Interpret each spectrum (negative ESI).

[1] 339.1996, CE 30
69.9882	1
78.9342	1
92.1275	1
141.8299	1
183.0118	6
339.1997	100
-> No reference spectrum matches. Candidate ion formulas, none certain: C19H31O3S-, score 0.46. Eluted at 5.1 min.

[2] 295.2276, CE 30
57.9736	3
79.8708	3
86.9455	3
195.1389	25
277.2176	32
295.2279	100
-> Probably FA 18:2;O, C18H32O3, as [M-H]-. Eluted at 5.2 min.
Peak formulas, by exact mass: m/z 295.2279 precursor; m/z 277.2176 C18H29O2- (H2O lost); m/z 195.1389 C12H19O2-

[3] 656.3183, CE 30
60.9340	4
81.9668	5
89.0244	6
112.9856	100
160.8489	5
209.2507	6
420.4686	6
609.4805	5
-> Ion formula probably C30H52NNaO11P-. Another ion of the same compound would help confirm this. Eluted at 5.2 min.
Peak formulas, by exact mass: m/z 112.9856 C2H2NaO4-; m/z 89.0244 C3H5O3-

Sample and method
Acquired on: Thermo Q Exactive Orbitrap
Preparation in this study: Heart tissue (15 mg) extracted with 90% isopropanol, dried, reconstituted in acetonitrile/isopropanol/water with Splash Lipidomix standards. C18 reversed-phase UHPLC, Q Exactive Orbitrap, data-dependent MS/MS, positive and negative mode in separate runs.
Method: negative mode
Run type: pooled QC
Run details: genotype: WT; material: Heart; treatment: Control Diet
Title: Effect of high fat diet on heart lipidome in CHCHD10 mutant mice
